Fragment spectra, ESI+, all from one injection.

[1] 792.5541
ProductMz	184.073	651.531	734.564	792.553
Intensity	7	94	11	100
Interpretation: Ion formula C45H79NO8P+; adduct and structure open. RT 7.0 min.

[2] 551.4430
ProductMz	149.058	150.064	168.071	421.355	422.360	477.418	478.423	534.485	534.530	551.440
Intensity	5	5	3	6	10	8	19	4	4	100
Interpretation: Ion formula C35H60NaO3+; adduct and structure open. Another ion of the same compound would help confirm this. RT 8.4 min.

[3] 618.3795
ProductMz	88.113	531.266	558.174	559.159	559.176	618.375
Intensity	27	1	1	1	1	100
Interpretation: Fragments with one fitting formula: 88.113 C5H14N+. Ranked ion formulas (unconfirmed): C38H52NO6+ 0.09. RT 3.5 min.

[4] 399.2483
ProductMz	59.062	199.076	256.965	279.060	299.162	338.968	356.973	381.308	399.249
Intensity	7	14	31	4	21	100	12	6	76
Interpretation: Best ion formula, uncertain: C18H40O7P+. RT 8.0 min.

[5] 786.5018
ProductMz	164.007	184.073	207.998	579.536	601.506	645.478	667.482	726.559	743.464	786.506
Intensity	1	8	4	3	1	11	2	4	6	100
ann	C2H8NNaO4P+	-	C3H8NNaO6P+	-	-	-	-	-	C41H69NaO8P+ loss of C2H5N	C43H74NNaO8P+ precursor
Interpretation: Best ion formula, uncertain: C43H74NNaO8P+. Class: Glycerophospholipids. RT 6.3 min.

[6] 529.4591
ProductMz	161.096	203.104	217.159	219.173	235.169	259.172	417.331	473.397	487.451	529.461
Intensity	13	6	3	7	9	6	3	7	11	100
ann	C11H13O+	-	C15H21O+	C15H23O+	C15H23O2+	-	-	C31H53O3+ loss of C4H8	C33H59O2+ loss of C2H2O	C35H61O3+ precursor
Interpretation: Best ion formula, uncertain: C35H61O3+. RT 7.4 min.
Structure candidates for C35H60O3 [M+H]+, most likely first: CCCCCCCCCCCCCCCCCCOC(=O)C=Cc1cc(C(C)(C)C)c(O)c(C(C)(C)C)c1 0.12 | other 0.88

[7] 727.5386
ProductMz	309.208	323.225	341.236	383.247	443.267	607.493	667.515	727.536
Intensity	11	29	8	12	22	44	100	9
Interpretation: Losses from the precursor: C2H4O2 to 667.515. Ranked ion formulas (unconfirmed): C38H81O8P2+ 0.19. RT 3.2 min.

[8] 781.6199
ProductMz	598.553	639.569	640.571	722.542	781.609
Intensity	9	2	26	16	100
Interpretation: Ion formula C43H87N2NaO6P+; adduct and structure open. RT 7.5 min.

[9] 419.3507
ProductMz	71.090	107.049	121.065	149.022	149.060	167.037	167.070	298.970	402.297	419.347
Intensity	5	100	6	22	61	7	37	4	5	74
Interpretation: Ranked ion formulas (unconfirmed): C27H47O3+ 0.88. Under C27H47O3+: peaks explained: 167.070 C9H11O3+, 149.060 C9H9O2+, 121.065 C8H9O+, 107.049 C7H7O+. RT 8.2 min.

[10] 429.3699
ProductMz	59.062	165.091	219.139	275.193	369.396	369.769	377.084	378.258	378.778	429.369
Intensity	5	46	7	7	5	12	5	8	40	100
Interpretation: Best ion formula, uncertain: C29H49O2+. RT 6.3 min.

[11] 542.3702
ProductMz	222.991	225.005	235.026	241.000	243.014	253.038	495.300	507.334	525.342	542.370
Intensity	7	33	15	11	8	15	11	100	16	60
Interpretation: Losses from the precursor: NH3 to 525.342, H2O + NH3 to 507.334. Ranked ion formulas (unconfirmed): C26H56NO8S+ 0.12. RT 5.4 min.

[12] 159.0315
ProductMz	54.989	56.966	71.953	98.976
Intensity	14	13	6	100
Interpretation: Likely inorganic or metal-containing ion. RT 8.6 min.

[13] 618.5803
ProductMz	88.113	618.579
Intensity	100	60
ann	C5H14N+	C40H76NO3+ precursor
Interpretation: Best ion formula, uncertain: C40H76NO3+. RT 8.2 min.

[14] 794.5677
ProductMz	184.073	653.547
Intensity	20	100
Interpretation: Ion formula C45H81NO8P+; adduct and structure open. RT 7.2 min.

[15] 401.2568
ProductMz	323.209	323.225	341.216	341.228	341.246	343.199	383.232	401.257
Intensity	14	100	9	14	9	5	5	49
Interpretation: Best ion formula, uncertain: C18H40O7P+. What was isolated is the M+2 isotope of that ion. RT 3.2 min.

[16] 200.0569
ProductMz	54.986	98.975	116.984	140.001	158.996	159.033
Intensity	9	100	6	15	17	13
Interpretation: Reads as calcium adduct ion (CaC7H14NO3+). RT 5.2 min.

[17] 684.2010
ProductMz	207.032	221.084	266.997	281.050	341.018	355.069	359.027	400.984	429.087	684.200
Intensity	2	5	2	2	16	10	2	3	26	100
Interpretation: Likely siloxane background ion. RT 8.1 min.

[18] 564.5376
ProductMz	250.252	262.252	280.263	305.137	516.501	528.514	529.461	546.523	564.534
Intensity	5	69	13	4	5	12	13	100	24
ann	C17H32N+	C18H32N+	C18H34NO+	-	-	C36H66NO+ loss of 2 H2O	-	C36H68NO2+ loss of H2O	C36H70NO3+ precursor
Interpretation: Tentatively the lipid Cer 36:2;O2 (C36H69NO3, [M+H]+). RT 7.0 min.

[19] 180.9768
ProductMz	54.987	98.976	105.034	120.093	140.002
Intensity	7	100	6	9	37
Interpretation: Likely inorganic or metal-containing ion. RT 5.6 min.

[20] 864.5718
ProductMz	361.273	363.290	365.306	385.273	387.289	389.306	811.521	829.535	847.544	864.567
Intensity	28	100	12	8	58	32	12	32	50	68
ann	C23H37O3+	C23H39O3+	C23H41O3+	C25H37O3+	C25H39O3+	C25H41O3+	C48H76O8P+ loss of 2 H2O + NH3	C48H78O9P+ loss of H2O + NH3	C48H80O10P+ loss of NH3	C48H83NO10P+ precursor
Interpretation: Best ion formula, uncertain: C48H83NO10P+. RT 5.1 min.

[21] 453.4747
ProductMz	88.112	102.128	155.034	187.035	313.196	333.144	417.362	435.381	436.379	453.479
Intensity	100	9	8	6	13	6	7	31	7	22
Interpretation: Fragments with one fitting formula: 155.034 C7H7O4+, 102.128 C6H16N+, 88.112 C5H14N+. RT 5.4 min.

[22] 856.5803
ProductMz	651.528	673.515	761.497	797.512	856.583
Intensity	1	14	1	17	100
ann	-	-	-	C45H75NaO8P+ loss of C3H9N	C48H84NNaO8P+ precursor
Interpretation: Ion C48H84NNaO8P+, likely [M+Na]+ of C48H84NO8P; structure open. Class: Glycerophospholipids. RT 7.1 min.

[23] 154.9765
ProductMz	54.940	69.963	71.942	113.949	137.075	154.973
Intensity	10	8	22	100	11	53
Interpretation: Likely inorganic or metal-containing ion. RT 5.4 min.

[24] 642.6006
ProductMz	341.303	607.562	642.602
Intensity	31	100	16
ann	C21H41O3+	C39H75O4+ loss of H2O + NH3	C39H80NO5+ precursor
Interpretation: Best ion formula, uncertain: C39H80NO5+. RT 8.9 min.

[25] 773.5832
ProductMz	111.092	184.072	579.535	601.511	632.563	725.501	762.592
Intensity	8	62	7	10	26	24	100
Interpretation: Losses from the precursor: C2H8NO4P to 632.563. Fragments with one fitting formula: 111.092 C6H11N2+. RT 7.6 min.

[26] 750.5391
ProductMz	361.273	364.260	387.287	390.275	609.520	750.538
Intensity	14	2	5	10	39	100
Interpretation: Ion formula C43H77NO7P+; adduct and structure open. RT 6.9 min.

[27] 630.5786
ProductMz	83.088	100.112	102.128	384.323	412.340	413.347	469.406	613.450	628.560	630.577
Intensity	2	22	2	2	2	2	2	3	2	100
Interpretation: Fragments with one fitting formula: 102.128 C6H16N+, 100.112 C6H14N+. RT 8.3 min.

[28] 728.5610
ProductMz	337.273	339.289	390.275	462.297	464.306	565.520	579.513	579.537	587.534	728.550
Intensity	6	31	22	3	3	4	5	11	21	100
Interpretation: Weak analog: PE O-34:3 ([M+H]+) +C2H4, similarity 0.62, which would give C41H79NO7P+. RT 7.3 min.

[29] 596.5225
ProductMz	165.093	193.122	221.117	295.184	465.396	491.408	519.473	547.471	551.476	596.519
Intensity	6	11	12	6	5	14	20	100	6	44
ann	-	C12H17O2+	C13H17O3+	-	-	-	C34H63O3+ loss of C2H7NO2	C35H63O4+ loss of CH7NO	-	C36H70NO5+ precursor
Interpretation: Best ion formula, uncertain: C36H70NO5+. RT 7.9 min.

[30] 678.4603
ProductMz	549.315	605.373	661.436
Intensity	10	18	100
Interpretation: Losses from the precursor: NH3 to 661.436. Ranked ion formulas (unconfirmed): C35H65N3NaO8+ 0.09. RT 7.1 min.

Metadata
Source: Homo sapiens
Study design: Lipidomics of retinal exudates in Coats disease, comparing subretinal fluid and cyst/blood-derived material with plasma from patients and a control. Pooled plasma, lipid standards and experiment pools serve as quality and reference samples.
This injection: material: subretinal fluid; clinical group: control
Data set: Metabolomics Workbench ST000669 - GNPS - Characterization of Retinal Exudates in Coats Disease - lipid profile
